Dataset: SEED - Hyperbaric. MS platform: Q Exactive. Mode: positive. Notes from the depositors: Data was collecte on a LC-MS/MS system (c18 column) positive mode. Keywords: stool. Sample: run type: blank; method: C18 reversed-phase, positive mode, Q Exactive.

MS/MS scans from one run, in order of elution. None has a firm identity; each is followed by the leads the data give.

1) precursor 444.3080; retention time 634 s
ion 55.0547: 14 C4H7+ / ion 57.0703: 39 C4H9+ / ion 83.0856: 22 C6H11+ / ion 90.9767: 28 / ion 101.0961: 21 C6H13O+ / ion 143.0106: 8 C2H8O5P+ / ion 158.9641: 8 / ion 199.0729: 100 C6H16O5P+ / ion 299.1613: 67 C12H28O6P+ loss of C8H19NO / ion 399.2518: 39 C18H40O7P+ loss of C2H7N
Result: Likely formula C20H43O7P ([M+NH4]+, ion C20H47NO7P+). Likely class: Organic phosphoric acids and derivatives.

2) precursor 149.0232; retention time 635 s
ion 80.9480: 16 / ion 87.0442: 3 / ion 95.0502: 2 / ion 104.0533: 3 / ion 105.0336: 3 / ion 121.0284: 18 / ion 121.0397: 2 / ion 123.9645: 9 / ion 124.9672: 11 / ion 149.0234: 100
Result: Composition C8H5O3+; not identified further.

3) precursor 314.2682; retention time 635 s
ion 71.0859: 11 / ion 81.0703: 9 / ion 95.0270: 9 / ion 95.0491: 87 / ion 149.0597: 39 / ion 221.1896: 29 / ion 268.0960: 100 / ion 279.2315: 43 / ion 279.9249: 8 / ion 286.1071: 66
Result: Losses from the precursor: H2O + NH3 to 279.2315. No confident formula. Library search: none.

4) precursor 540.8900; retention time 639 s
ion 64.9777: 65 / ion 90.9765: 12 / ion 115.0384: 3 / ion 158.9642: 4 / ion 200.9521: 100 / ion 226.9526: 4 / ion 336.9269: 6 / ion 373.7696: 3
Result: Likely inorganic or metal-containing ion.

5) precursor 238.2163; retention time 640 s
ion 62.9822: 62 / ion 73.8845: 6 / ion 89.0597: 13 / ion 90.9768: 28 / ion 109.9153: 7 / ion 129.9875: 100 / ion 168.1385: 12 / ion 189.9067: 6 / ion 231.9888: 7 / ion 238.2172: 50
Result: No confident formula. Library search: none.

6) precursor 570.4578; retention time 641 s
ion 57.0704: 23 C4H9+ / ion 71.0858: 28 C5H11+ / ion 85.1013: 17 C6H13+ / ion 89.0597: 100 C4H9O2+ / ion 133.0860: 61 C6H13O3+ / ion 177.1118: 14 C8H17O4+ / ion 371.2292: 6 / ion 441.8752: 4 / ion 447.3452: 5 / ion 496.3117: 4
Result: Tentatively CCCCCCCCCCCCCOCCOCCOCCOCCOCCOCCOCCOCCO or a related isomer (C29H60O9, [M+NH4]+). Likely class: Organooxygen compounds.
Possible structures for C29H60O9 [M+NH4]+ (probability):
- CCCCCCCCCCCCCOCCOCCOCCOCCOCCOCCOCCOCCO, p=33%
- CC(C)CCCCCCCCCCOCCOCCOCCOCCOCCOCCOCCOCCO, p=5%
- CCCCCCCCCCCC(C)OCCOCCOCCOCCOCCOCCOCCOCCO, p=4%
- other, p=58%

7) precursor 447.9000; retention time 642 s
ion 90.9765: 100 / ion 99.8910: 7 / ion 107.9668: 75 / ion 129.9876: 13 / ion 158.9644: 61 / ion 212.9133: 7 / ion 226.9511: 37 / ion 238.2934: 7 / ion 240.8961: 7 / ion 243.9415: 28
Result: Likely inorganic or metal-containing ion.

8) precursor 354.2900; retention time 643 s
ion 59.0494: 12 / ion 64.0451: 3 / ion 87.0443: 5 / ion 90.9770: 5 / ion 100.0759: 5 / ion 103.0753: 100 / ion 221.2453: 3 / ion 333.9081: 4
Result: No confident formula. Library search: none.

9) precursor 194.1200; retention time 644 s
ion 58.0656: 16 C3H8N+ loss of C8H8O2 / ion 89.0596: 5 / ion 107.0490: 2 / ion 135.0440: 56 C8H7O2+ loss of C3H9N / ion 149.0598: 2 / ion 194.1175: 100 C11H16NO2+ (precursor)
Result: Likely formula C11H15NO2 ([M+H]+, ion C11H16NO2+).
Possible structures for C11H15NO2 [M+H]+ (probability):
- Butyl 4-aminobenzoate, CCCCOC(=O)c1ccc(N)cc1, p=20%
- pentyl pyridine-4-carboxylate, CCCCCOC(=O)c1ccncc1, p=4%
- other, p=76%

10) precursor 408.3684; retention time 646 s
ion 57.0703: 15 C4H9+ / ion 71.0857: 20 C5H11+ / ion 85.1013: 8 C6H13+ / ion 89.0598: 100 / ion 107.0706: 5 C4H11O3+ / ion 133.0860: 43 / ion 151.0962: 6 C6H15O4+ / ion 177.1123: 8 / ion 195.1225: 33 C8H19O5+ / ion 391.3406: 22 C22H47O5+ loss of NH3
Result: Tentatively 2-[2-[2-(2-tetradecoxyethoxy)ethoxy]ethoxy]ethanol, CCCCCCCCCCCCCCOCCOCCOCCOCCO or a related isomer (C22H46O5, [M+NH4]+). Likely class: Organooxygen compounds.
Possible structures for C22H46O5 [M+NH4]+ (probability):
- 2-[2-[2-(2-tetradecoxyethoxy)ethoxy]ethoxy]ethanol, CCCCCCCCCCCCCCOCCOCCOCCOCCO, p=40%
- other, p=60%

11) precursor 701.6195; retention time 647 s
ion 105.0699: 44 C8H9+ / ion 117.0697: 30 C9H9+ / ion 131.0851: 44 C10H11+ / ion 145.1011: 16 C11H13+ / ion 355.2982: 9 / ion 384.3261: 100 C26H42NO+ / ion 385.3355: 8 / ion 401.3523: 54 C26H45N2O+ / ion 665.5981: 19 C44H77N2O2+ loss of 2 H2O / ion 679.4141: 5
Result: Ion formula probably C44H81N2O4+. Likely class: Fatty Acyls.
Possible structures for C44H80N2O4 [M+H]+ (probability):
- CCCCCCC(O)CCCCCCCCCCC(=O)NCc1cccc(CNC(=O)CCCCCCCCCCC(O)CCCCCC)c1, p=32%
- other, p=68%

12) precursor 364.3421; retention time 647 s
ion 57.0704: 28 C4H9+ / ion 64.9777: 4 / ion 71.0857: 17 C5H11+ / ion 85.1012: 15 C6H13+ / ion 89.0597: 100 / ion 90.9767: 5 / ion 107.0701: 5 C4H11O3+ / ion 133.0859: 25 / ion 151.0964: 61 C6H15O4+ / ion 347.3155: 10 C20H43O4+ loss of NH3
Result: Tentatively 2-[2-(2-tetradecoxyethoxy)ethoxy]ethanol, CCCCCCCCCCCCCCOCCOCCOCCO or a related isomer (C20H42O4, [M+NH4]+). Likely class: Organooxygen compounds.
Possible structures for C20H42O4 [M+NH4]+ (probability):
- 2-[2-(2-tetradecoxyethoxy)ethoxy]ethanol, CCCCCCCCCCCCCCOCCOCCOCCO, p=60%
- other, p=40%

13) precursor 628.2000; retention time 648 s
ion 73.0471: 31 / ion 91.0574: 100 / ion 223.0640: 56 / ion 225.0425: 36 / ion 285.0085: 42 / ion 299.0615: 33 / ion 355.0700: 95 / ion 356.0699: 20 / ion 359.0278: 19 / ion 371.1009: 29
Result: Likely siloxane background ion.

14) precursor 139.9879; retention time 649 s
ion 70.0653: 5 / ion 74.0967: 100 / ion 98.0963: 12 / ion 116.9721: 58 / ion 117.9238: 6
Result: No confident formula. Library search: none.

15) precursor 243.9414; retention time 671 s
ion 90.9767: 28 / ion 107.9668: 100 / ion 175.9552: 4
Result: Likely inorganic or metal-containing ion.

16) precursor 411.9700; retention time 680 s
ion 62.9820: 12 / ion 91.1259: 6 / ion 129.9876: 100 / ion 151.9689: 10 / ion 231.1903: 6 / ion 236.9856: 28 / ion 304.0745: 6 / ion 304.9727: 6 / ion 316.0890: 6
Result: Likely inorganic or metal-containing ion.
